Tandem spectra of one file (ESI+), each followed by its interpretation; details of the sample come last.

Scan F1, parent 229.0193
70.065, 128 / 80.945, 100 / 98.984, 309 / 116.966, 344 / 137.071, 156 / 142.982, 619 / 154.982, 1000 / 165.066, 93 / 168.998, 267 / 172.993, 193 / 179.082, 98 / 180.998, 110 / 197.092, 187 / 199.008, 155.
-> Mass differences fit CH2O to 199.008, C2H4O2 to 168.998. Eluted at 1.8 min.

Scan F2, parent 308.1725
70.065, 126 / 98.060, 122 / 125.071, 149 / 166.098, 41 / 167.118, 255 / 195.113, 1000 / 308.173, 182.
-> C14H22N5O3+; most likely C14H21N5O3 as [M+H]+. No structure assigned. Eluted at 1.7 min.
Assigned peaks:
m/z 308.173 C14H22N5O3+ (precursor)
m/z 195.113 C10H15N2O2+ (loss of C4H7N3O)
m/z 167.118 C9H15N2O+ (loss of C5H7N3O2)
m/z 166.098 C8H12N3O+ (loss of C6H10N2O2)
m/z 125.071 C6H9N2O+ (loss of C8H13N3O2)
m/z 98.060 C5H8NO+
m/z 70.065 C4H8N+

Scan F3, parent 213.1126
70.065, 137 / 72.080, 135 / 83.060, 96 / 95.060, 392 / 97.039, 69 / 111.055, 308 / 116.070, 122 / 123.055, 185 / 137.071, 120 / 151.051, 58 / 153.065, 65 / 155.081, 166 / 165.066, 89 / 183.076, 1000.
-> Low-mass fragments fit 155.081 C7H11N2O2+, 137.071 C7H9N2O+, 95.060 C5H7N2+, 83.060 C4H7N2+, 72.080 C4H10N+, 70.065 C4H8N+. Eluted at 1.6 min.

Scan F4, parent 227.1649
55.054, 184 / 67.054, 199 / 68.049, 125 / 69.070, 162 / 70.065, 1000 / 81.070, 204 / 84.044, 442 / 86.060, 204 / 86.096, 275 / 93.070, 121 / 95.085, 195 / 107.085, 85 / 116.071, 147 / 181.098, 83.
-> Low-mass fragments fit 107.085 C8H11+, 95.085 C7H11+, 93.070 C7H9+, 81.070 C6H9+, 69.070 C5H9+, 67.054 C5H7+, 55.054 C4H7+. Eluted at 1.8 min.

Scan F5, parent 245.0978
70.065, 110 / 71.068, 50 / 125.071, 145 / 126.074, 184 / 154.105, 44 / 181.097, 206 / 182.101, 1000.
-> Unassigned. Eluted at 1.6 min.

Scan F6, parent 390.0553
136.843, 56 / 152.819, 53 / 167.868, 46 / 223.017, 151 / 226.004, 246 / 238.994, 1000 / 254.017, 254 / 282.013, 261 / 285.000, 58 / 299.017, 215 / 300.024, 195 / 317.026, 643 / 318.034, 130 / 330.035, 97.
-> Ranked ion formulas (unconfirmed): C20H12N3O4S+ 0.39. Eluted at 1.4 min.

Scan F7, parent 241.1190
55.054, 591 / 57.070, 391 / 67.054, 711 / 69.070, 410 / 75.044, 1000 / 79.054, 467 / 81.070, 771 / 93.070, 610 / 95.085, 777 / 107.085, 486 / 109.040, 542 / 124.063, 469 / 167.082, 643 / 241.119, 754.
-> Best ion formula, uncertain: C11H17N2O4+. Eluted at 1.5 min.
Assigned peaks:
m/z 241.119 C11H17N2O4+ (precursor)
m/z 167.082 C8H11N2O2+ (loss of C3H6O2)
m/z 124.063 C6H8N2O+•
m/z 109.040 C5H5N2O+ (loss of C6H12O3)
m/z 107.085 C8H11+ (loss of C3H6N2O4)
m/z 95.085 C7H11+ (loss of C4H6N2O4)
m/z 93.070 C7H9+ (loss of C4H8N2O4)
m/z 81.070 C6H9+ (loss of C5H8N2O4)
m/z 79.054 C6H7+ (loss of C5H10N2O4)
m/z 75.044 C3H7O2+ (loss of C8H10N2O2)
m/z 69.070 C5H9+ (loss of C6H8N2O4)
m/z 67.054 C5H7+ (loss of C6H10N2O4)
m/z 57.070 C4H9+ (loss of C7H8N2O4)
m/z 55.054 C4H7+ (loss of C7H10N2O4)

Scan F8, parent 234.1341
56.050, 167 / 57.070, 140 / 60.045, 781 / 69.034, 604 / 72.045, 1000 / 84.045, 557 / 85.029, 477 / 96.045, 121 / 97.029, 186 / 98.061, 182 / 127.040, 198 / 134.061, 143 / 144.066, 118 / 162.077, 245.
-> C10H20NO5+; most likely C10H19NO5 as [M+H]+. No structure assigned. Eluted at 1.8 min.
Candidates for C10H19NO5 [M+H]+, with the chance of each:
C=CCCOC1OC(CO)C(O)C(O)C1N (in silico) (0.07)
NC1C(OC2CCC2)OC(CO)C(O)C1O (in silico) (0.03)
none of these (0.90)
Assigned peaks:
m/z 144.066 C6H10NO3+ (loss of C4H10O2)
m/z 127.040 C6H7O3+ (loss of C4H13NO2)
m/z 98.061 C5H8NO+ (loss of C5H12O4)
m/z 97.029 C5H5O2+ (loss of C5H15NO3)
m/z 96.045 C5H6NO+ (loss of C5H14O4)
m/z 85.029 C4H5O2+ (loss of C6H15NO3)
m/z 84.045 C4H6NO+ (loss of C6H14O4)
m/z 72.045 C3H6NO+ (loss of C7H14O4)
m/z 69.034 C4H5O+ (loss of C6H15NO4)
m/z 60.045 C2H6NO+ (loss of C8H14O4)
m/z 57.070 C4H9+ (loss of C6H11NO5)
m/z 56.050 C3H6N+ (loss of C7H14O5)

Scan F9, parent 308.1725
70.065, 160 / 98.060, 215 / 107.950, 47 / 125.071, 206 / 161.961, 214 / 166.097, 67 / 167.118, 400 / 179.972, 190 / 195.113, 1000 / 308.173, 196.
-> C14H22N5O3+; most likely C14H21N5O3 as [M+H]+. No structure assigned. Eluted at 1.6 min.
Assigned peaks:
m/z 308.173 C14H22N5O3+ (precursor)
m/z 195.113 C10H15N2O2+ (loss of C4H7N3O)
m/z 167.118 C9H15N2O+ (loss of C5H7N3O2)
m/z 166.097 C8H12N3O+ (loss of C6H10N2O2)
m/z 125.071 C6H9N2O+ (loss of C8H13N3O2)
m/z 98.060 C5H8NO+
m/z 70.065 C4H8N+

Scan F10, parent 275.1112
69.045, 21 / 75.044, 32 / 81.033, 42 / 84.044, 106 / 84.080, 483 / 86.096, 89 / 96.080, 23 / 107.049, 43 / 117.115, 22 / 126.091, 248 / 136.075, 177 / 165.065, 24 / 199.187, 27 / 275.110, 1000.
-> Low-mass fragments fit 107.049 C7H7O+, 86.096 C5H12N+, 84.080 C5H10N+, 84.044 C4H6NO+, 75.044 C3H7O2+. Possible markers: 86.096 (leucine or isoleucine immonium), 84.080 (lysine or pipecolate immonium), 84.044 (glutamate or glutamine fragment). Eluted at 1.8 min.

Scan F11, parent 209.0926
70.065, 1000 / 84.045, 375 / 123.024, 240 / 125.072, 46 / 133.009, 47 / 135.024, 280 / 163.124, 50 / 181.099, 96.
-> Likely Kynurenine, Nc1ccccc1C(=O)CC(N)C(=O)O (C10H12N2O3, [M+H]+). This scan alone may not settle the call. Eluted at 1.8 min.
Candidates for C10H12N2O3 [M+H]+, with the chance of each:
Kynurenine, Nc1ccccc1C(=O)CC(N)C(=O)O (0.78)
none of these (0.22)
Assigned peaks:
m/z 125.072 C6H9N2O+ (loss of C4H4O2)
m/z 84.045 C4H6NO+ (loss of C6H7NO2)
m/z 70.065 C4H8N+ (loss of C6H5NO3)

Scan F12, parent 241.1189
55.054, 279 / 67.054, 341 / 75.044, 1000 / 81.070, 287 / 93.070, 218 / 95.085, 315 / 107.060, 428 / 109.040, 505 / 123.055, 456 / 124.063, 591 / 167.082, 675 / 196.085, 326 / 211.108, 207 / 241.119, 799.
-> Best ion formula, uncertain: C11H17N2O4+. Eluted at 1.6 min.
Assigned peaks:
m/z 241.119 C11H17N2O4+ (precursor)
m/z 211.108 C10H15N2O3+ (loss of CH2O)
m/z 196.085 C9H12N2O3+•
m/z 167.082 C8H11N2O2+ (loss of C3H6O2)
m/z 124.063 C6H8N2O+•
m/z 123.055 C6H7N2O+ (loss of C5H10O3)
m/z 109.040 C5H5N2O+ (loss of C6H12O3)
m/z 107.060 C6H7N2+ (loss of C5H10O4)
m/z 95.085 C7H11+ (loss of C4H6N2O4)
m/z 93.070 C7H9+ (loss of C4H8N2O4)
m/z 81.070 C6H9+ (loss of C5H8N2O4)
m/z 75.044 C3H7O2+ (loss of C8H10N2O2)
m/z 67.054 C5H7+ (loss of C6H10N2O4)
m/z 55.054 C4H7+ (loss of C7H10N2O4)

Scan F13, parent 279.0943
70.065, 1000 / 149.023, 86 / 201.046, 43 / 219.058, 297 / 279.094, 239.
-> Low-mass fragments fit 70.065 C4H8N+. Possible markers: 70.065 (proline immonium). Ranked ion formulas (unconfirmed): C8H15N4O7+ 0.12. Eluted at 1.6 min.

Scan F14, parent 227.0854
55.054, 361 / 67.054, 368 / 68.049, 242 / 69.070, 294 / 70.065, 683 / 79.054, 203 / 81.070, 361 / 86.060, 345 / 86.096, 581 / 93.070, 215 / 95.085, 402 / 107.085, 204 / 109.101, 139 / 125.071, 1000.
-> Best ion formula, uncertain: C10H15N2O2S+. This ion alone may not settle the call. Eluted at 1.4 min.
Assigned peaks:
m/z 125.071 C6H9N2O+ (loss of C4H6OS)
m/z 109.101 C8H13+ (loss of C2H2N2O2S)
m/z 107.085 C8H11+ (loss of C2H4N2O2S)
m/z 95.085 C7H11+ (loss of C3H4N2O2S)
m/z 93.070 C7H9+ (loss of C3H6N2O2S)
m/z 86.096 C5H12N+ (loss of C5H3NO2S)
m/z 86.060 C4H8NO+ (loss of C6H7NOS)
m/z 81.070 C6H9+ (loss of C4H6N2O2S)
m/z 79.054 C6H7+ (loss of C4H8N2O2S)
m/z 70.065 C4H8N+ (loss of C6H7NO2S)
m/z 69.070 C5H9+ (loss of C5H6N2O2S)
m/z 68.049 C4H6N+ (loss of C6H9NO2S)
m/z 67.054 C5H7+ (loss of C5H8N2O2S)
m/z 55.054 C4H7+ (loss of C6H8N2O2S)

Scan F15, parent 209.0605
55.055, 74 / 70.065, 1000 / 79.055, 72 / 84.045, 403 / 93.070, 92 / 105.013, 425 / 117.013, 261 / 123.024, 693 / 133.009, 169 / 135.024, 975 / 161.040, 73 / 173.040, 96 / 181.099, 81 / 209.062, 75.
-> Low-mass fragments fit 84.045 C4H6NO+, 70.065 C4H8N+, 55.055 C4H7+. Possible markers: 84.045 (glutamate or glutamine fragment), 70.065 (proline immonium). Eluted at 1.5 min.

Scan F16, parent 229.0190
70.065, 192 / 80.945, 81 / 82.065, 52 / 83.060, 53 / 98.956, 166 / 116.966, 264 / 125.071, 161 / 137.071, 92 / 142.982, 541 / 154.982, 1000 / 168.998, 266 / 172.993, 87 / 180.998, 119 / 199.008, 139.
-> Mass differences fit CH2O to 199.008, C2H4O2 to 168.998. Eluted at 1.7 min.

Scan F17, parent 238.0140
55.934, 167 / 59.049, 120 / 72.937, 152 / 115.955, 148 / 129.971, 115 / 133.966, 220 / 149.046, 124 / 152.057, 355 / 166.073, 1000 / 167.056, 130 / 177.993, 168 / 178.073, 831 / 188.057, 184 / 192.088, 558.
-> Reads as inorganic or metal-containing ion. This scan alone may not settle the call. Eluted at 1.5 min.

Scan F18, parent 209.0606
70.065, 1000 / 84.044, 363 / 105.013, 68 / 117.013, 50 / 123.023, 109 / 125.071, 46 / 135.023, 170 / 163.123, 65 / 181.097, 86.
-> Low-mass fragments fit 84.044 C4H6NO+, 70.065 C4H8N+. Possible markers: 84.044 (glutamate or glutamine fragment), 70.065 (proline immonium). Eluted at 1.8 min.

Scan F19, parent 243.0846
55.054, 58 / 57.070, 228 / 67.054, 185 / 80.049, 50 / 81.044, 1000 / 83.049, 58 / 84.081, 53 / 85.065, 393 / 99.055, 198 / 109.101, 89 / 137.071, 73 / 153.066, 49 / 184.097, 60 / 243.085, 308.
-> Low-mass fragments fit 137.071 C7H9N2O+, 109.101 C8H13+, 99.055 C4H7N2O+, 85.065 C5H9O+, 84.081 C5H10N+, 83.049 C5H7O+, 81.044 C4H5N2+, 67.054 C5H7+, 57.070 C4H9+, 55.054 C4H7+. Eluted at 1.5 min.

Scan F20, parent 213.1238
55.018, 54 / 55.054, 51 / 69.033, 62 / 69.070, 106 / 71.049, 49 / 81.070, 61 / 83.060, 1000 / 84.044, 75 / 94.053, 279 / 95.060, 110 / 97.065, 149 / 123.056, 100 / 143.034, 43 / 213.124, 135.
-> Best ion formula, uncertain: C10H17N2O3+. Eluted at 1.8 min.
Assigned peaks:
m/z 213.124 C10H17N2O3+ (precursor)
m/z 123.056 C6H7N2O+ (loss of C4H10O2)
m/z 97.065 C6H9O+ (loss of C4H8N2O2)
m/z 95.060 C5H7N2+ (loss of C5H10O3)
m/z 94.053 C5H6N2+•
m/z 84.044 C4H6NO+ (loss of C6H11NO2)
m/z 83.060 C4H7N2+ (loss of C6H10O3)
m/z 81.070 C6H9+ (loss of C4H8N2O3)
m/z 71.049 C4H7O+ (loss of C6H10N2O2)
m/z 69.070 C5H9+ (loss of C5H8N2O3)
m/z 69.033 C4H5O+ (loss of C6H12N2O2)
m/z 55.054 C4H7+ (loss of C6H10N2O3)
m/z 55.018 C3H3O+ (loss of C7H14N2O2)

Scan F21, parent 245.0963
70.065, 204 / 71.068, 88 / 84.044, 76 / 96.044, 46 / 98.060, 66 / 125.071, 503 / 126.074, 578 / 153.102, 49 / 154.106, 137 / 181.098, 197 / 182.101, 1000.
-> Best ion formula, uncertain: C10H17N2O3S+. This scan alone may not settle the call. Eluted at 1.5 min.

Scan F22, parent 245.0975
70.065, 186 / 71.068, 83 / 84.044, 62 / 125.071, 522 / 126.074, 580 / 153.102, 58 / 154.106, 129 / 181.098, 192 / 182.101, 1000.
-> Not annotated. Eluted at 1.4 min.

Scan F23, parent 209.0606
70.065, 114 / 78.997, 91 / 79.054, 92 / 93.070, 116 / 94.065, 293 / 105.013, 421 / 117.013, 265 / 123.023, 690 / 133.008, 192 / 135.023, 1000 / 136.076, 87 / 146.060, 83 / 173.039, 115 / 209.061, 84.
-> Probably not a sample metabolite as such: calcium adduct ion, CaC8H13N2O2+. Eluted at 1.8 min.

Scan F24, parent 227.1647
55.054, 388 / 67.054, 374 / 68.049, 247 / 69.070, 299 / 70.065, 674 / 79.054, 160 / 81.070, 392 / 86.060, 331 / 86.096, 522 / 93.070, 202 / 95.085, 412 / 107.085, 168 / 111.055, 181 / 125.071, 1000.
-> Low-mass fragments fit 107.085 C8H11+, 95.085 C7H11+, 93.070 C7H9+, 81.070 C6H9+, 79.054 C6H7+, 69.070 C5H9+, 67.054 C5H7+, 55.054 C4H7+. Eluted at 1.5 min.

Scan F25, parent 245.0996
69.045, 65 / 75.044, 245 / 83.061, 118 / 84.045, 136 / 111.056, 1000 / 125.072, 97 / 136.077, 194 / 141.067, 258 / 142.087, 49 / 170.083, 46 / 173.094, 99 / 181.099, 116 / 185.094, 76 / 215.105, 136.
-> Low-mass fragments fit 84.045 C4H6NO+, 83.061 C4H7N2+, 75.044 C3H7O2+, 69.045 C3H5N2+. Eluted at 1.6 min.

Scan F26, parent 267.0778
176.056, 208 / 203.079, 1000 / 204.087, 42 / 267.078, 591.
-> Best ion formula, uncertain: C15H11N2O3+. May be an in-source fragment. Some main peaks are unassigned, so the spectrum may be mixed. Eluted at 1.5 min.

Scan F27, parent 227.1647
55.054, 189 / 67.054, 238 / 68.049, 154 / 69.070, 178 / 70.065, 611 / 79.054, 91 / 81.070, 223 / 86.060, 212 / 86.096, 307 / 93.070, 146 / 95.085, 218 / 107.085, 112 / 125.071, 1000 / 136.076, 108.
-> Low-mass fragments fit 107.085 C8H11+, 95.085 C7H11+, 93.070 C7H9+, 81.070 C6H9+, 79.054 C6H7+, 69.070 C5H9+, 67.054 C5H7+, 55.054 C4H7+. Eluted at 1.6 min.

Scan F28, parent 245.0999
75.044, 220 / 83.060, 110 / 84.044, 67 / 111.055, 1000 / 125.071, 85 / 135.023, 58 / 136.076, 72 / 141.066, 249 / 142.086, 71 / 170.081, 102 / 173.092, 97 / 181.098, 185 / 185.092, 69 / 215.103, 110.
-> Low-mass fragments fit 173.092 C7H13N2O3+, 170.081 C8H12NO3+, 142.086 C7H12NO2+, 141.066 C6H9N2O2+, 136.076 C8H10NO+, 125.071 C6H9N2O+, 111.055 C5H7N2O+, 84.044 C4H6NO+, 83.060 C4H7N2+, 75.044 C3H7O2+. Ranked ion formulas (unconfirmed): C7H13N6O4+ 0.09. Eluted at 1.6 min.

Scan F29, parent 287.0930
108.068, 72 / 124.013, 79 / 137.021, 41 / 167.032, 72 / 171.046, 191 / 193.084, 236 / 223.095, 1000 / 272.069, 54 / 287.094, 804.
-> C11H20NaO5S+; most likely C11H20O5S as [M+Na]+. No structure assigned. This ion alone may not settle the call. Eluted at 1.7 min.
Assigned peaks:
m/z 287.094 C11H20NaO5S+ (precursor)
m/z 223.095 C10H16NaO4+ (loss of CH4OS)
m/z 193.084 C9H14NaO3+ (loss of C2H6O2S)
m/z 171.046 C6H12NaO2S+ (loss of C5H8O3)
m/z 167.032 C6H8NaO4+ (loss of C5H12OS)
m/z 137.021 C5H6NaO3+ (loss of C6H14O2S)

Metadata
Sample origin: Streptomyces coelicolor
Mass spectrometer: Orbitrap ID-X
Method: Orbitrap ID-X LC-MS/MS
Extract: butanol
Study: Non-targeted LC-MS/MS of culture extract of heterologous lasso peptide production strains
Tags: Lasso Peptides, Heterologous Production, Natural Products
